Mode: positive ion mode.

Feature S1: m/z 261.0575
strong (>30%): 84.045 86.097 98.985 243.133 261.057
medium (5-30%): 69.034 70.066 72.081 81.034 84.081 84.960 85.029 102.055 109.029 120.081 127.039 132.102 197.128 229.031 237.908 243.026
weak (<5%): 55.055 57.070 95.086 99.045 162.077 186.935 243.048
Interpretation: Small ions: 99.045 C5H7O2+, 85.029 C4H5O2+, 81.034 C5H5O+, 69.034 C4H5O+, 57.070 C4H9+, 55.055 C4H7+. Formula: undetermined. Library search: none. Observed at 50 s.

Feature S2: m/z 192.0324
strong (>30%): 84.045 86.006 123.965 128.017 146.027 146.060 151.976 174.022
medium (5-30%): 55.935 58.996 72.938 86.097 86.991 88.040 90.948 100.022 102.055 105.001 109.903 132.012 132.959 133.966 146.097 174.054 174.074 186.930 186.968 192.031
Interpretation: C6H10NO4S+; most likely C6H9NO4S as [M+H]+. No structure assigned. Class: Carboxylic acids and derivatives. Observed at 50 s.
Peak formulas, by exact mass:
  58.996: C2H3S+ (C4H7NO4 lost)
  84.045: C4H6NO+ (C2H4O3S lost)
  86.006: C3H4NS+ (C3H6O4 lost)
  86.991: C3H3OS+ (C3H7NO3 lost)
  88.040: C3H6NO2+ (C3H4O2S lost)
  100.022: C4H6NS+ (C2H4O4 lost)
  102.055: C4H8NO2+ (C2H2O2S lost)
  105.001: C3H5O2S+ (C3H5NO2 lost)
  128.017: C5H6NOS+ (CH2O2 + H2O lost)
  132.012: C4H6NO2S+ (C2H4O2 lost)
  132.959: C3HO4S+ (C3H9N lost)
  146.027: C5H8NO2S+ (CH2O2 lost)
  174.022: C6H8NO3S+ (H2O lost)
  192.031: C6H10NO4S+ precursor
Ranked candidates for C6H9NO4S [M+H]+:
  2-(carboxymethyl)-1,3-thiazolidine-4-carboxylic acid, O=C(O)CC1NC(C(=O)O)CS1 (0.19)
  2-methyl-1,3-thiazolidine-2,4-dicarboxylic acid, CC1(C(=O)O)NC(C(=O)O)CS1 (0.03)
  not listed (0.78)

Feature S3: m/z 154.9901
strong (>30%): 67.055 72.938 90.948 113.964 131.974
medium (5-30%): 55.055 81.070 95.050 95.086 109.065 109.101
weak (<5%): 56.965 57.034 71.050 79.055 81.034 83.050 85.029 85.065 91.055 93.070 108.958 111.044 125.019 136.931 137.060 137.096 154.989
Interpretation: Likely iron adduct ion: FeC4H7N2O+. Observed at 50 s.

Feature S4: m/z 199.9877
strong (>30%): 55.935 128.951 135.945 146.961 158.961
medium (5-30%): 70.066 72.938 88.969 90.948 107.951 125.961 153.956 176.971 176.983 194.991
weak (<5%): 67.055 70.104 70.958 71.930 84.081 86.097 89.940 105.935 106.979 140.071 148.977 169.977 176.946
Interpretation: Reads as inorganic or metal-containing ion. Observed at 51 s.

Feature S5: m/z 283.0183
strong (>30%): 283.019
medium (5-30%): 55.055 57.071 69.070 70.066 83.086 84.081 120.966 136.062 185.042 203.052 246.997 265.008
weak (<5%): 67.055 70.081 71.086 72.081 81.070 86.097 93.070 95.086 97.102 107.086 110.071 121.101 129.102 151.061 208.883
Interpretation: Mass differences fit HPO3 to 203.052, H3PO4 to 185.042, C6H10O5 to 120.966. Small ions: 81.070 C6H9+, 72.081 C4H10N+, 71.086 C5H11+, 70.066 C4H8N+, 69.070 C5H9+, 67.055 C5H7+, 57.071 C4H9+, 55.055 C4H7+. Commonly read as 70.066 (proline immonium), though other structures fit. Formula: undetermined. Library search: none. Observed at 53 s.

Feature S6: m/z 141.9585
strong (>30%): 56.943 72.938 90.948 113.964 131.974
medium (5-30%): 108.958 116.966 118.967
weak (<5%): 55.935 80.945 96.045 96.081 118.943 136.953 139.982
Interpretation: Reads as inorganic or metal-containing ion. Observed at 54 s.

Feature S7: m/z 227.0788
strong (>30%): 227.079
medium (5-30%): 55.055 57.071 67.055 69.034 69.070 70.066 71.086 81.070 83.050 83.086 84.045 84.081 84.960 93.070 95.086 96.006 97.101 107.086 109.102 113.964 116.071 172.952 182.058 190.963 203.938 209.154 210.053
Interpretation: C11H12N2NaO2+; most likely C11H12N2O2 as [M+Na]+. No structure assigned. A better scan would help confirm this. Observed at 55 s.
Peak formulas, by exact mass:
  55.055: C4H7+ (C7H5N2NaO2 lost)
  57.071: C4H9+ (C7H3N2NaO2 lost)
  67.055: C5H7+ (C6H5N2NaO2 lost)
  69.034: C4H5O+ (C7H7N2NaO lost)
  69.070: C5H9+ (C6H3N2NaO2 lost)
  70.066: C4H8N+ (C7H4NNaO2 lost)
  81.070: C6H9+ (C5H3N2NaO2 lost)
  83.050: C5H7O+ (C6H5N2NaO lost)
  84.045: C4H6NO+ (C7H6NNaO lost)
  84.081: C5H10N+ (C6H2NNaO2 lost)
  93.070: C7H9+ (C4H3N2NaO2 lost)
  95.086: C7H11+ (C4HN2NaO2 lost)
  96.006: C2H3NNaO2+ (C9H9N lost)
  107.086: C8H11+ (C3HN2NaO2 lost)
  116.071: C5H10NO2+ (C6H2NNa lost)
  182.058: C10H9NNaO+ (CH3NO lost)
  210.053: C11H9NNaO2+ (NH3 lost)
  227.079: C11H12N2NaO2+ precursor
Ranked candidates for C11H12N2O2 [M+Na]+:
  Tryptophan, NC(Cc1c[nH]c2ccccc12)C(=O)O (0.29)
  not listed (0.71)

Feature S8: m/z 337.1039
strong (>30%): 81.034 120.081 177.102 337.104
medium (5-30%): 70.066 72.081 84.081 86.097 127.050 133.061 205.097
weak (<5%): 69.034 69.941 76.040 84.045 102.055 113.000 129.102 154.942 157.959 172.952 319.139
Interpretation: Small ions: 127.050 C5H7N2O2+, 120.081 C8H10N+, 86.097 C5H12N+, 84.081 C5H10N+, 84.045 C4H6NO+, 81.034 C5H5O+, 72.081 C4H10N+, 70.066 C4H8N+, 69.034 C4H5O+. Commonly read as 120.081 (phenylalanine immonium), 70.066 (proline immonium), though other structures fit. Formula candidates: C16H13N6O3+ (86% of fragment height); C15H17N2O7+ (86% of fragment height). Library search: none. Observed at 57 s.

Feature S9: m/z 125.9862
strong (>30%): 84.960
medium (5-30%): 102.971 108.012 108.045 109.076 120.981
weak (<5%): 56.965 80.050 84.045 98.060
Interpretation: Likely calcium adduct ion: CaC3H4NO2+. Observed at 58 s.

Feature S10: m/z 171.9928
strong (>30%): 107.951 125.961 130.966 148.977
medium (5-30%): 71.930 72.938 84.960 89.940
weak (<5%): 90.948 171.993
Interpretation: Reads as inorganic or metal-containing ion. Observed at 58 s.

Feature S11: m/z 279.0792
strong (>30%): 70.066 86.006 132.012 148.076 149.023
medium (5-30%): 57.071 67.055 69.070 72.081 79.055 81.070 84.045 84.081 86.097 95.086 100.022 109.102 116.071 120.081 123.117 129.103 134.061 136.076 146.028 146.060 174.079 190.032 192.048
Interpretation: [M+H]+ of C13H14N2O3S; best candidate, uncertain: O=C(O)C1CSC(Cc2c[nH]c3ccc(O)cc23)N1. Class: Carboxylic acids and derivatives. Observed at 58 s.
Peak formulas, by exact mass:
  57.071: C4H9+
  67.055: C5H7+
  69.070: C5H9+
  70.066: C4H8N+
  72.081: C4H10N+
  79.055: C6H7+
  81.070: C6H9+ (C7H6N2O3S lost)
  84.045: C4H6NO+ (C9H9NO2S lost)
  84.081: C5H10N+ (C8H5NO3S lost)
  86.006: C3H4NS+ (C10H11NO3 lost)
  95.086: C7H11+ (C6H4N2O3S lost)
  100.022: C4H6NS+ (C9H9NO3 lost)
  116.071: C5H10NO2+ (C8H5NOS lost)
  120.081: C8H10N+ (C5H5NO3S lost)
  132.012: C4H6NO2S+ (C9H9NO lost)
  134.061: C8H8NO+ (C5H7NO2S lost)
  136.076: C8H10NO+ (C5H5NO2S lost)
  146.028: C5H8NO2S+ (C8H7NO lost)
  146.060: C9H8NO+ (C4H7NO2S lost)
  148.076: C9H10NO+ (C4H5NO2S lost)
  149.023: C8H5O3+ (C5H10N2S lost)
  190.032: C10H8NOS+ (C3H7NO2 lost)
  192.048: C10H10NOS+ (C3H5NO2 lost)
Ranked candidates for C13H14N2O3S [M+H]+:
  O=C(O)C1CSC(Cc2c[nH]c3ccc(O)cc23)N1 (0.69)
  not listed (0.31)

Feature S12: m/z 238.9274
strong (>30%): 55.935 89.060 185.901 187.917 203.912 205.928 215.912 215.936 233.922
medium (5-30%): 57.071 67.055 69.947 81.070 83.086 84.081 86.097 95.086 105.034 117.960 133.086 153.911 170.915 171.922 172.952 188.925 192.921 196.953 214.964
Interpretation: Reads as inorganic or metal-containing ion. Observed at 59 s.

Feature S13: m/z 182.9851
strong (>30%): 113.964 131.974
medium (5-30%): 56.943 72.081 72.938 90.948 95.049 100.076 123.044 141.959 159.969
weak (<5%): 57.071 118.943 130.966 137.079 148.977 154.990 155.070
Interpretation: Reads as inorganic or metal-containing ion. Observed at 59 s.

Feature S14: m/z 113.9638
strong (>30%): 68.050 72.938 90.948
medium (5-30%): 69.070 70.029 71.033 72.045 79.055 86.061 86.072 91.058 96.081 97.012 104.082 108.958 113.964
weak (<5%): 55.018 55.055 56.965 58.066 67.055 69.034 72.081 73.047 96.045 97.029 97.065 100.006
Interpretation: Likely iron adduct ion: FeC2H4NO+. Observed at 59 s.

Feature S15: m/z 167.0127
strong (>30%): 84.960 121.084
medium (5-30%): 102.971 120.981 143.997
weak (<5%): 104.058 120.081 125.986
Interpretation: Reads as inorganic or metal-containing ion. A better scan would help confirm this. Observed at 59 s.

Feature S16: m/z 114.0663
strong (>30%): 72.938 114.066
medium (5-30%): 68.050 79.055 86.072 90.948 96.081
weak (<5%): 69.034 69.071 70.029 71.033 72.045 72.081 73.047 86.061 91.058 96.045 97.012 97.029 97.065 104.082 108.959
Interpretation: Best ion formula, uncertain: C4H8N3O+. Observed at 59 s.

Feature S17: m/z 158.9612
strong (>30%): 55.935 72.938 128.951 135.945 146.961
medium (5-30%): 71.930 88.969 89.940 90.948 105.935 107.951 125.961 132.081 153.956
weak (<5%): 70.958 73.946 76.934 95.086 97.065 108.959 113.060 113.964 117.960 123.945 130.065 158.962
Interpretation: Reads as inorganic or metal-containing ion. Observed at 60 s.

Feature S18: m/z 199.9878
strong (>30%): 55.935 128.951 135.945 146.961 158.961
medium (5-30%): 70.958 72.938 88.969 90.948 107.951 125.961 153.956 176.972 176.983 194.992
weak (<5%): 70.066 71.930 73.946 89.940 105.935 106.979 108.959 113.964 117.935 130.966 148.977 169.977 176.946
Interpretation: Reads as inorganic or metal-containing ion. Observed at 61 s.

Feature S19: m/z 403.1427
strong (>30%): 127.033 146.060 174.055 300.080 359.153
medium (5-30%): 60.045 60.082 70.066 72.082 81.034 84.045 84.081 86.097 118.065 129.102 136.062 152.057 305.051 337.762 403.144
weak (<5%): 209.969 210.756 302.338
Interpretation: Formula candidates: C19H23N4O4S+ (89% of fragment height). The first would be C19H22N4O4S as [M+H]+. Assuming C19H23N4O4S+: fragment formulas: 359.153 C18H23N4O2S+, 300.080 C15H14N3O2S+, 174.055 C10H8NO2+, 146.060 C9H8NO+, 136.062 C4H10NO4+, 129.102 C6H13N2O+, 127.033 C5H7N2S+, 118.065 C8H8N+, 86.097 C5H12N+, 84.081 C5H10N+, 84.045 C4H6NO+, 81.034 C5H5O+, 72.082 C4H10N+, 70.066 C4H8N+, 60.082 C3H10N+, 60.045 C2H6NO+. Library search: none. Observed at 61 s.

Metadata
Sample origin: Golden Syrian hamster
Instrument: Q Exactive Plus
Preparation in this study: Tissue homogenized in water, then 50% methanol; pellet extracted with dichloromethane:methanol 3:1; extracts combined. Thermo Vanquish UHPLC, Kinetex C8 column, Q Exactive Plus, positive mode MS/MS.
This injection: treatment: no antibiotics; health: uninfected; method: C8 column, positive mode, Q Exactive Plus; material: spleen
Study: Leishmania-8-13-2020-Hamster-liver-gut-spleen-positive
